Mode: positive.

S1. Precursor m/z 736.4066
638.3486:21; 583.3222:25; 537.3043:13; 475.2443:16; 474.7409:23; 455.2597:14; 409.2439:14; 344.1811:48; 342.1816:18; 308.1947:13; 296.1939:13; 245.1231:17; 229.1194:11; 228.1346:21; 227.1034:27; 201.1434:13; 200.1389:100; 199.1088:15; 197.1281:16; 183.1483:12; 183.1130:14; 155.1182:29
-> Not annotated. Retention time: 5.7 min.

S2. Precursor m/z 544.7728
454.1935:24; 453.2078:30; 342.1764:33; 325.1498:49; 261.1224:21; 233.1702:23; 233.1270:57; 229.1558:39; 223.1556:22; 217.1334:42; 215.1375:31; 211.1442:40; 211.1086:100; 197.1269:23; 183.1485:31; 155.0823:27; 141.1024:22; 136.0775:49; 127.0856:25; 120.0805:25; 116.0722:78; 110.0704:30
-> Fragments with one fitting formula: 116.0722 C5H10NO2+. Retention time: 5.3 min.

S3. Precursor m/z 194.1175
188.9807:15; 188.9223:12; 181.0976:10; 176.9802:12; 175.9503:13; 174.9719:10; 170.9577:10; 158.9668:16; 154.0754:15; 153.0711:13; 141.1347:13; 139.9812:10; 137.0474:12; 136.0469:15; 135.0438:31 C8H7O2+ (loss of C3H9N); 124.1113:12 C8H14N+ (loss of C3H2O2); 115.0344:10; 112.1131:15 C7H14N+ (loss of C4H2O2); 111.0925:13; 107.0498:100 C7H7O+ (loss of C4H9NO); 98.9520:9; 91.9727:10
-> Likely formula C11H15NO2 ([M+H]+, ion C11H16NO2+). Retention time: 0.2 min.

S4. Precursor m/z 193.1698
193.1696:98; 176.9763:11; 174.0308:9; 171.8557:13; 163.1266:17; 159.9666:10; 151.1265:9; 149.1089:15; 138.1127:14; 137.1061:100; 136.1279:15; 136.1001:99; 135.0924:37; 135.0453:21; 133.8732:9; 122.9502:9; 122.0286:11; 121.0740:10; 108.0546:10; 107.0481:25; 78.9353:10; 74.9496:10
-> Ranked ion formulas (unconfirmed): C12H21N2+ 0.23. Retention time: 6.3 min.

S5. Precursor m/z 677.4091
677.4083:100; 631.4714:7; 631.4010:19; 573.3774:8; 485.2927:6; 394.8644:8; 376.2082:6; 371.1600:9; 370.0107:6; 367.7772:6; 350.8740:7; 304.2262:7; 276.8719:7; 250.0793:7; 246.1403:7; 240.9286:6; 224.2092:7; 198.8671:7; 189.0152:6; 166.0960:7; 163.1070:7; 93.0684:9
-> Precursor loses CH2O2 to 631.4010. Fragments with one fitting formula: 163.1070 C6H15N2O3+. Retention time: 7.8 min.

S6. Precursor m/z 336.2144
290.2116:7 C18H28NO2+ (loss of CH2O2); 277.1762:8; 264.0605:8; 258.8725:6; 225.1417:7; 211.0895:7; 187.9072:8; 187.1340:7 C10H19O3+; 183.0826:8; 182.0802:24 C9H12NO3+ (piece *NC(Cc1ccc(O)cc1)C(=O)O); 166.0549:8; 165.0539:63 C9H9O3+ (piece *C(Cc1ccc(O)cc1)C(=O)O); 147.0422:44; 146.9981:7; 137.0766:11; 137.0590:7 C8H9O2+; 136.0759:100 C8H10NO+ tyrosine immonium; 123.0453:19 C7H7O2+; 119.0500:27 C8H7O+; 108.0132:8; 103.0572:8; 92.0566:8
-> [M+H]+ of C19H29NO4, probably C10:0 N-Acyl Tyrosine, CCCCCCCCCC(=O)NC(Cc1ccc(O)cc1)C(=O)O. Class: Carboxylic acids and derivatives. Retention time: 6.8 min.
Ranked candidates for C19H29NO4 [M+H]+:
- 81% C10:0 N-Acyl Tyrosine, CCCCCCCCCC(=O)NC(Cc1ccc(O)cc1)C(=O)O
- 19% none of these

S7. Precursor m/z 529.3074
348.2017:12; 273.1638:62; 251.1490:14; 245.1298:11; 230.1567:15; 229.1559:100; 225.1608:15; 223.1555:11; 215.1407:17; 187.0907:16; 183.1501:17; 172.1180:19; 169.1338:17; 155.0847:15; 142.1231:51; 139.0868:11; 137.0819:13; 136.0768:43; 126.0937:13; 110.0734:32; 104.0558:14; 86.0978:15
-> Fragments with one fitting formula: 126.0937 C7H12NO+, 86.0978 C5H12N+. Retention time: 5.3 min.

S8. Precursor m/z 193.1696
193.1673:39; 163.1262:10; 163.0587:11; 159.0852:11; 150.0749:12; 137.1072:100 C8H13N2+ (loss of C4H8); 136.1001:34; 135.1088:14; 135.0438:59; 134.0871:12; 133.0647:11; 122.1097:12; 122.0832:34; 122.0636:14; 121.0765:87 C7H9N2+ (loss of C5H12); 108.0542:11; 107.0517:42; 106.0512:10; 103.0573:10; 92.9016:10; 89.9857:12; 80.0501:11 C5H6N+
-> Likely formula C12H20N2 ([M+H]+, ion C12H21N2+). Retention time: 7.1 min.

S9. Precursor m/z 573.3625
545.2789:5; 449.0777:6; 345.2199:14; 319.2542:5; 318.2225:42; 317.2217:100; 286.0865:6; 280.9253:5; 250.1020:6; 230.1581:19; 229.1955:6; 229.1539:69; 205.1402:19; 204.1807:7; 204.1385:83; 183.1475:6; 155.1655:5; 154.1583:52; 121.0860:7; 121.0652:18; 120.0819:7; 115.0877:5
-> Fragments with one fitting formula: 154.1583 C10H20N+, 121.0860 C5H13O3+, 115.0877 C5H11N2O+. Retention time: 6.1 min.

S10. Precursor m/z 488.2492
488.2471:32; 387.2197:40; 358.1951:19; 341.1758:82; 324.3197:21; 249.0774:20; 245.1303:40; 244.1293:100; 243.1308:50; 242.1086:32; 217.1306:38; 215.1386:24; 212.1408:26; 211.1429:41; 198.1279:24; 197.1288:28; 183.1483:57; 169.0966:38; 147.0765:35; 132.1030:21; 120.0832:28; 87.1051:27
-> Unknown. Retention time: 2.9 min.

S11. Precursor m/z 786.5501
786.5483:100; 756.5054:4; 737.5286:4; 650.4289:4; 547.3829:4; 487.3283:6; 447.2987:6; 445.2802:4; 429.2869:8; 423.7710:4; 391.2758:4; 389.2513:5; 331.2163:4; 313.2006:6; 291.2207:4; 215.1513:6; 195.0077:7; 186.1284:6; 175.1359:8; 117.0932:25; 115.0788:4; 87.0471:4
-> Fragments with one fitting formula: 117.0932 C6H13O2+. Retention time: 9.3 min.

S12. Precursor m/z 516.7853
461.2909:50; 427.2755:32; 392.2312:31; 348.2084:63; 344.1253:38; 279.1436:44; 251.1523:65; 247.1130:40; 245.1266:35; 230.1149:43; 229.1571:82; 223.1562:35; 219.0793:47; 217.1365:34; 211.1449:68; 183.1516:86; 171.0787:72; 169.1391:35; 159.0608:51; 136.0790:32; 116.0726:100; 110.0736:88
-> Fragments with one fitting formula: 116.0726 C5H10NO2+. Retention time: 5.3 min.

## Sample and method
Species: Staphylococcus aureus
Mass spectrometer: maxis
Study design: Untargeted metabolomics of two growth media, cation-adjusted Mueller-Hinton broth and RPMI, each with or without Staphylococcus aureus. The design compares culture against medium-only controls in each medium.
Preparation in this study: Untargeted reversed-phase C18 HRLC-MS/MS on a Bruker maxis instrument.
Medium: CA-MHB
Study: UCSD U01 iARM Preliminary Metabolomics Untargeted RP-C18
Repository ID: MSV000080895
